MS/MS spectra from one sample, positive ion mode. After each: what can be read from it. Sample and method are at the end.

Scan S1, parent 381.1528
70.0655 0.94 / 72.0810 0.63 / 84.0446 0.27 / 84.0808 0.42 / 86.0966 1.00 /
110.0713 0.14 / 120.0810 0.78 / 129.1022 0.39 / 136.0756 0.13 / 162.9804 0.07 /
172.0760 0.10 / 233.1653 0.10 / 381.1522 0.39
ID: Low-mass fragments fit 120.0810 C8H10N+, 110.0713 C5H8N3+, 86.0966 C5H12N+, 84.0808 C5H10N+, 84.0446 C4H6NO+, 72.0810 C4H10N+, 70.0655 C4H8N+. Tentative formulas, best first: C15H21N6O6+ (score 0.15, explains 96%). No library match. Eluted at 146 s.

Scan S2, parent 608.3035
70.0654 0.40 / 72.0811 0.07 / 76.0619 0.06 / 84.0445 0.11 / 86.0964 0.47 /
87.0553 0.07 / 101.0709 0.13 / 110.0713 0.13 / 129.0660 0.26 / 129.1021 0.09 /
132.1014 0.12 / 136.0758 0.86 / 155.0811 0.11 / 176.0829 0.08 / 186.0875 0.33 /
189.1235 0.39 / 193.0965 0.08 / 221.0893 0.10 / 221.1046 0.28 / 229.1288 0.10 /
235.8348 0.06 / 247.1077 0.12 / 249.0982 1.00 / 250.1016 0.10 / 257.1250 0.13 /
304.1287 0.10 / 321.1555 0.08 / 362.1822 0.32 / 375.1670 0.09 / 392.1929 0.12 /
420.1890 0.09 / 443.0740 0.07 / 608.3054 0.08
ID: Low-mass fragments fit 129.0660 C5H9N2O2+, 110.0713 C5H8N3+, 101.0709 C4H9N2O+, 87.0553 C3H7N2O+, 86.0964 C5H12N+, 84.0445 C4H6NO+, 72.0811 C4H10N+, 70.0654 C4H8N+. Formula: undetermined. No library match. Eluted at 147 s.

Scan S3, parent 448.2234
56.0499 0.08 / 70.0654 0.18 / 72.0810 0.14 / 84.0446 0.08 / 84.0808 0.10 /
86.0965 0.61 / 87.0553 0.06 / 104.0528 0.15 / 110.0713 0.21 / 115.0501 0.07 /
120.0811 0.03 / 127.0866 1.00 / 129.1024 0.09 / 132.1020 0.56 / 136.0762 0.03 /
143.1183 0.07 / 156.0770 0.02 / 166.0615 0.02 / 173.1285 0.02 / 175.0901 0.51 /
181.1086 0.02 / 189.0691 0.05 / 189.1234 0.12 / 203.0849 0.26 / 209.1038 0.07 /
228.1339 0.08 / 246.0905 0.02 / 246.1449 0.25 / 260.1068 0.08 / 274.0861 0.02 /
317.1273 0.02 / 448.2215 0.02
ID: Ion C18H34N5O6S+, likely [M+H]+ of C18H33N5O6S; structure open. This scan alone may not settle the call. Eluted at 147 s.
Annotated peaks: 448.2215 C18H34N5O6S+ precursor; 260.1068 C10H18N3O3S+ loss of C8H16N2O3; 246.1449 C10H20N3O4+; 228.1339 C10H18N3O3+; 209.1038 C9H13N4O2+; 189.1234 C8H17N2O3+; 175.0901 C7H15N2OS+; 143.1183 C7H15N2O+; 132.1020 C6H14NO2+; 129.1024 C6H13N2O+; 127.0866 C6H11N2O+; 115.0501 C4H7N2O2+; 110.0713 C5H8N3+; 104.0528 C4H10NS+; 87.0553 C3H7N2O+; 86.0965 C5H12N+; 84.0808 C5H10N+; 84.0446 C4H6NO+; 72.0810 C4H10N+; 70.0654 C4H8N+; 56.0499 C3H6N+

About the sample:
Species: Mus musculus
Instrument: Q Exactive
Preparation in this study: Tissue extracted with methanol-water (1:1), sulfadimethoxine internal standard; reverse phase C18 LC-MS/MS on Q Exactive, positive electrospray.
Extract: methanol-water (1:1)
Method: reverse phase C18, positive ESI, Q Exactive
Title: ABX 3D Mouse Plates 1-16
